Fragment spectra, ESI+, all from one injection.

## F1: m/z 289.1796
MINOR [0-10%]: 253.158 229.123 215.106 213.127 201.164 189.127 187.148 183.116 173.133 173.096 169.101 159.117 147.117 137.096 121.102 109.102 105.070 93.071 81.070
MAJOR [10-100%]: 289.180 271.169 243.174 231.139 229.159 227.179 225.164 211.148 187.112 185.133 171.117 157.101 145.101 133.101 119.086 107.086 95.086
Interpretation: Composition C18H25O3+; not identified further. (p = 1.00). tR 10.0 min.
Peak formulas, by exact mass: 81.070 C6H9+; 93.071 C7H9+; 95.086 C7H11+; 105.070 C8H9+; 107.086 C8H11+; 109.102 C8H13+; 119.086 C9H11+; 121.102 C9H13+; 133.101 C10H13+; 137.096 C9H13O+; 147.117 C11H15+; 159.117 C12H15+; 171.117 C13H15+; 173.096 C12H13O+; 173.133 C13H17+; 185.133 C14H17+; 187.112 C13H15O+; 187.148 C14H19+; 189.127 C13H17O+; 201.164 C15H21+; 211.148 C16H19+; 215.106 C14H15O2+; 225.164 C17H21+; 229.123 C15H17O2+; 229.159 C16H21O+; 231.139 C15H19O2+; 243.174 C17H23O+; 289.180 C18H25O3+ precursor

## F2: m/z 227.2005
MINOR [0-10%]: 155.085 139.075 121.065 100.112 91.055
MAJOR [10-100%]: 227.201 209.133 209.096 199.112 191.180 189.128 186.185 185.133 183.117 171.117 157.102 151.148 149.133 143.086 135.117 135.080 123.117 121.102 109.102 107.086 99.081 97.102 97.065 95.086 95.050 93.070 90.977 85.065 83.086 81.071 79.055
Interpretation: C14H27O2+; most likely C14H26O2 as [M+H]+. No structure assigned. (p = 0.89). tR 10.0 min.
Candidates for C14H26O2 [M+H]+, with the chance of each: 0.12 14-hydroxytetradec-9-en-2-one, CC(=O)CCCCCCC=CCCCCO; 0.88 not listed
Peak formulas, by exact mass: 79.055 C6H7+; 81.071 C6H9+; 83.086 C6H11+; 85.065 C5H9O+; 91.055 C7H7+; 93.070 C7H9+; 95.050 C6H7O+; 95.086 C7H11+; 97.065 C6H9O+; 97.102 C7H13+; 99.081 C6H11O+; 107.086 C8H11+; 109.102 C8H13+; 121.102 C9H13+; 123.117 C9H15+; 149.133 C11H17+; 151.148 C11H19+; 191.180 C14H23+; 227.201 C14H27O2+ precursor

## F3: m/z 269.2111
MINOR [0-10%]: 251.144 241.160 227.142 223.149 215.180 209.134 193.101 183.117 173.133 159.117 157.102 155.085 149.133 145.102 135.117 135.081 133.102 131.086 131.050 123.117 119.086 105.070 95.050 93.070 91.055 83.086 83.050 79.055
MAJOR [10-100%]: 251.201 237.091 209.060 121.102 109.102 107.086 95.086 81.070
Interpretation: Tentative composition C16H29O3+. tR 10.0 min.

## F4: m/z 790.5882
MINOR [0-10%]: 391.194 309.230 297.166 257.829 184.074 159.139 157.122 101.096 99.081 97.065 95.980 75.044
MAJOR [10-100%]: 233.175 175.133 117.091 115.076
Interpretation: Likely CC(O)COC(C)COC(C)COC(C)COC(C)COC(C)COC(C)COC(C)COC(C)COC(C)COC(C)COC(C)COC(C)CO (C39H80O14, [M+NH4]+). Class: Organooxygen compounds. (p = 0.75). tR 10.1 min.
Candidates for C39H80O14 [M+NH4]+, with the chance of each: 0.75 CC(O)COC(C)COC(C)COC(C)COC(C)COC(C)COC(C)COC(C)COC(C)COC(C)COC(C)COC(C)COC(C)CO; 0.25 not listed
Peak formulas, by exact mass: 97.065 C6H9O+; 99.081 C6H11O+; 101.096 C6H13O+; 115.076 C6H11O2+; 117.091 C6H13O2+; 157.122 C9H17O2+; 175.133 C9H19O3+; 233.175 C12H25O4+

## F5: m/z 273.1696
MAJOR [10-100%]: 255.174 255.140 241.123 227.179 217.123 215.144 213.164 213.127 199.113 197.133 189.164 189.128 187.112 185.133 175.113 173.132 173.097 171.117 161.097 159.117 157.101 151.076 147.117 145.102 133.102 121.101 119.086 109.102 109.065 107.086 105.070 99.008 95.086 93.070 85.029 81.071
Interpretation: C14H25O5+; most likely C14H24O5 as [M+H]+. No structure assigned. (p = 0.88). tR 10.1 min.
Peak formulas, by exact mass: 81.071 C6H9+; 85.029 C4H5O2+; 93.070 C7H9+; 95.086 C7H11+; 99.008 C4H3O3+; 105.070 C8H9+; 107.086 C8H11+; 109.065 C7H9O+; 109.102 C8H13+; 119.086 C9H11+; 121.101 C9H13+; 133.102 C10H13+; 147.117 C11H15+; 159.117 C12H15+; 161.097 C11H13O+; 171.117 C13H15+; 173.097 C12H13O+; 173.132 C13H17+; 175.113 C12H15O+; 187.112 C13H15O+; 189.128 C13H17O+

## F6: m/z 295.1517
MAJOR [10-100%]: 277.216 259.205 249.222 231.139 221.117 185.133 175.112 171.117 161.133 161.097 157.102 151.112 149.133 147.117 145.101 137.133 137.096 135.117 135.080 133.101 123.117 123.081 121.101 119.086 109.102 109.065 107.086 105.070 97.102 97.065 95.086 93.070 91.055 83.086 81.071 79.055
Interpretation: C14H24NaO5+; most likely C14H24O5 as [M+Na]+. No structure assigned. Another ion of the same compound would help confirm this. (p = 0.84). tR 10.1 min.
Peak formulas, by exact mass: 79.055 C6H7+; 81.071 C6H9+; 83.086 C6H11+; 91.055 C7H7+; 93.070 C7H9+; 95.086 C7H11+; 97.065 C6H9O+; 97.102 C7H13+; 105.070 C8H9+; 107.086 C8H11+; 109.065 C7H9O+; 109.102 C8H13+; 119.086 C9H11+; 121.101 C9H13+; 123.081 C8H11O+; 123.117 C9H15+; 133.101 C10H13+; 135.080 C9H11O+; 135.117 C10H15+; 137.096 C9H13O+; 137.133 C10H17+; 147.117 C11H15+; 149.133 C11H17+; 151.112 C10H15O+; 161.097 C11H13O+; 161.133 C12H17+; 171.117 C13H15+; 175.112 C12H15O+

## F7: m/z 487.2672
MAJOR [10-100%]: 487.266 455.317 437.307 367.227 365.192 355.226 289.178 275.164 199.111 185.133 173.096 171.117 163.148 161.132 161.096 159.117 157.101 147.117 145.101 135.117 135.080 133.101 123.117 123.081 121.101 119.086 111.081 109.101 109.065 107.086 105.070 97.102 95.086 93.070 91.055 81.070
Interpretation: Tentative composition C26H40NaO7+. Another ion of the same compound would help confirm this. (p = 0.55). tR 10.2 min.
Peak formulas, by exact mass: 81.070 C6H9+; 91.055 C7H7+; 93.070 C7H9+; 95.086 C7H11+; 97.102 C7H13+; 105.070 C8H9+; 107.086 C8H11+; 109.065 C7H9O+; 109.101 C8H13+; 111.081 C7H11O+; 119.086 C9H11+; 121.101 C9H13+; 123.081 C8H11O+; 123.117 C9H15+; 133.101 C10H13+; 135.080 C9H11O+; 135.117 C10H15+; 147.117 C11H15+; 159.117 C12H15+; 161.096 C11H13O+; 161.132 C12H17+; 163.148 C12H19+; 171.117 C13H15+; 173.096 C12H13O+; 185.133 C14H17+; 199.111 C12H16NaO+; 289.178 C16H26NaO3+; 355.226 C21H32NaO3+; 487.266 C26H40NaO7+ precursor

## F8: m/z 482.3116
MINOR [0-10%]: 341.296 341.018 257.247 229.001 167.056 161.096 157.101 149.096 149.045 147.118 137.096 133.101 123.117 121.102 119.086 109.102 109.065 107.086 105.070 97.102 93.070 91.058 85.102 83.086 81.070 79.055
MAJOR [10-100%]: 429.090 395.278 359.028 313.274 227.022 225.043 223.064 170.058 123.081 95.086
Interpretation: Tentative composition C26H44NO7+. Another ion of the same compound would help confirm this. tR 10.2 min.

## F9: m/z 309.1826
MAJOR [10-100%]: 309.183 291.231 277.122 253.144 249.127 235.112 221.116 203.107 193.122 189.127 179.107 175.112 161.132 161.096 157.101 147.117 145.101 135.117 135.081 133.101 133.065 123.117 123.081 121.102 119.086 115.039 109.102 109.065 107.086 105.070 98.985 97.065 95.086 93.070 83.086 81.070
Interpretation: Composition C19H26NaO2+; not identified further. Another ion of the same compound would help confirm this. (p = 0.97). tR 10.2 min.
Peak formulas, by exact mass: 81.070 C6H9+; 83.086 C6H11+; 93.070 C7H9+; 95.086 C7H11+; 97.065 C6H9O+; 105.070 C8H9+; 107.086 C8H11+; 109.065 C7H9O+; 109.102 C8H13+; 119.086 C9H11+; 121.102 C9H13+; 123.081 C8H11O+; 123.117 C9H15+; 133.065 C9H9O+; 133.101 C10H13+; 135.081 C9H11O+; 135.117 C10H15+; 147.117 C11H15+; 161.096 C11H13O+; 161.132 C12H17+; 175.112 C12H15O+; 179.107 C11H15O2+; 193.122 C12H17O2+; 203.107 C13H15O2+; 309.183 C19H26NaO2+ precursor

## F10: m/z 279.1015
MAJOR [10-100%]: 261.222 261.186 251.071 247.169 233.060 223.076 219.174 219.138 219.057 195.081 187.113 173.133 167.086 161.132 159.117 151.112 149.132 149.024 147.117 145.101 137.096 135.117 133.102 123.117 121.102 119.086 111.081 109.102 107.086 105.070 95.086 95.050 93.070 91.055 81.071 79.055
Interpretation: Losses from the precursor: C2H4 to 251.071, C2H6O to 233.060. By mass alone: 151.112 C10H15O+, 135.117 C10H15+, 133.102 C10H13+, 123.117 C9H15+, 121.102 C9H13+, 119.086 C9H11+, 111.081 C7H11O+, 109.102 C8H13+, 107.086 C8H11+, 105.070 C8H9+, 95.086 C7H11+, 95.050 C6H7O+, 93.070 C7H9+, 91.055 C7H7+, 81.071 C6H9+, 79.055 C6H7+. Commonly read as 91.055 (benzyl or tropylium), though other structures fit. tR 10.2 min.

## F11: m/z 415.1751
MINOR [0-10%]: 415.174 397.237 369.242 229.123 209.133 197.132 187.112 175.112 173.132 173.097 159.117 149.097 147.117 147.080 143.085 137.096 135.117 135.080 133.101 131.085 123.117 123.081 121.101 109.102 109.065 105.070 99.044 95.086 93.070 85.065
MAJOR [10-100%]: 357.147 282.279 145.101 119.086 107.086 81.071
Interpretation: Tentative composition C23H27O7+. A better scan would help confirm this. Much of the strong signal is not assigned to this ion. tR 10.3 min.

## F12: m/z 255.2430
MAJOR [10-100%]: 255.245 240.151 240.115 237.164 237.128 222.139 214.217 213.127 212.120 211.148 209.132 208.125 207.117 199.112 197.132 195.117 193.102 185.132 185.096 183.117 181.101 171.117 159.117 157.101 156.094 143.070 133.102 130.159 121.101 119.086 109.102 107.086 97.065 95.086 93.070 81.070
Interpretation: Tentative composition C15H31N2O+. A better scan would help confirm this. tR 10.3 min.

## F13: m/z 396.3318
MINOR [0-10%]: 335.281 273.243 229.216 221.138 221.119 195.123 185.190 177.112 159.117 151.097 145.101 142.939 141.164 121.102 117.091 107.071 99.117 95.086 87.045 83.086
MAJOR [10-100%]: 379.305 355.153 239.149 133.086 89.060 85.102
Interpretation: [M+NH4]+ of C20H42O6; a weak lead is 2-[2-[2-[2-(2-decoxyethoxy)ethoxy]ethoxy]ethoxy]ethanol, CCCCCCCCCCOCCOCCOCCOCCOCCO or something close to it. Class: Organooxygen compounds. (p = 0.50). tR 10.3 min.
Candidates for C20H42O6 [M+NH4]+, with the chance of each: 0.50 2-[2-[2-[2-(2-decoxyethoxy)ethoxy]ethoxy]ethoxy]ethanol, CCCCCCCCCCOCCOCCOCCOCCOCCO; 0.06 CCCCC(C)CCCCOCCOCCOCCOCCOCCO; 0.05 CCCCCCC(C)CCOCCOCCOCCOCCOCCO; 0.04 CC(C)CCCCCCCOCCOCCOCCOCCOCCO; 0.04 CCCCCC(C)CCCOCCOCCOCCOCCOCCO; 0.31 not listed
Peak formulas, by exact mass: 85.102 C6H13+; 89.060 C4H9O2+; 133.086 C6H13O3+; 151.097 C6H15O4+; 177.112 C8H17O4+; 239.149 C10H23O6+

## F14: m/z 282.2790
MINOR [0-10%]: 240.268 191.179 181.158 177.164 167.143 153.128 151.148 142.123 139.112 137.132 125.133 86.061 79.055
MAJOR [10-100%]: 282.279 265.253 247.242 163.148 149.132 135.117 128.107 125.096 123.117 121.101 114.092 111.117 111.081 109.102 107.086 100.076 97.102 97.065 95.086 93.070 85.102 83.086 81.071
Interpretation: Tentatively the lipid FA 18:1 amide (C18H35NO, [M+H]+). (p = 0.52). tR 10.4 min.
Peak formulas, by exact mass: 79.055 C6H7+; 81.071 C6H9+; 83.086 C6H11+; 85.102 C6H13+; 86.061 C4H8NO+; 93.070 C7H9+; 95.086 C7H11+; 97.065 C6H9O+; 97.102 C7H13+; 100.076 C5H10NO+; 107.086 C8H11+; 109.102 C8H13+; 111.081 C7H11O+; 111.117 C8H15+; 114.092 C6H12NO+; 121.101 C9H13+; 123.117 C9H15+; 125.096 C8H13O+; 125.133 C9H17+; 128.107 C7H14NO+; 135.117 C10H15+; 137.132 C10H17+; 139.112 C9H15O+; 142.123 C8H16NO+; 149.132 C11H17+; 151.148 C11H19+; 153.128 C10H17O+; 167.143 C11H19O+; 181.158 C12H21O+; 247.242 C18H31+; 265.253 C18H33O+; 282.279 C18H36NO+ precursor

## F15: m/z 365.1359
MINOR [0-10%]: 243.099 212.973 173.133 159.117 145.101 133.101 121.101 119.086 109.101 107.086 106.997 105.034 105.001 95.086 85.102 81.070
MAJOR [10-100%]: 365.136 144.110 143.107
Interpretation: C20H22NaO5+; most likely C20H22O5 as [M+Na]+. No structure assigned. (p = 0.90). tR 10.4 min.
Peak formulas, by exact mass: 95.086 C7H11+; 109.101 C8H13+; 143.107 C8H15O2+; 243.099 C13H16NaO3+; 365.136 C20H22NaO5+ precursor

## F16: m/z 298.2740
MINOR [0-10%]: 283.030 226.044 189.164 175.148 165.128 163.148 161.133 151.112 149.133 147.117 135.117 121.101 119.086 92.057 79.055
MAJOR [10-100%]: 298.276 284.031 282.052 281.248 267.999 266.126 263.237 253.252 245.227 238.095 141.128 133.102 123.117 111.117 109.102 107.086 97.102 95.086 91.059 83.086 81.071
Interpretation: Tentative composition C18H36NO2+. (p = 0.89). tR 10.5 min.
Peak formulas, by exact mass: 79.055 C6H7+; 81.071 C6H9+; 83.086 C6H11+; 95.086 C7H11+; 97.102 C7H13+; 107.086 C8H11+; 109.102 C8H13+; 111.117 C8H15+; 119.086 C9H11+; 121.101 C9H13+; 123.117 C9H15+; 133.102 C10H13+; 135.117 C10H15+; 141.128 C9H17O+; 147.117 C11H15+; 149.133 C11H17+; 151.112 C10H15O+; 161.133 C12H17+; 163.148 C12H19+; 245.227 C18H29+; 253.252 C17H33O+; 263.237 C18H31O+; 281.248 C18H33O2+; 298.276 C18H36NO2+ precursor

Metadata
Source given for the study: environmental samples
Acquired on: Q Exactive
Preparation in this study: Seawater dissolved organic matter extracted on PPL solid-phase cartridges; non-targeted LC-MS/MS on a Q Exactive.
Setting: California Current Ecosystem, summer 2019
Extract: PPL solid-phase extraction
Material: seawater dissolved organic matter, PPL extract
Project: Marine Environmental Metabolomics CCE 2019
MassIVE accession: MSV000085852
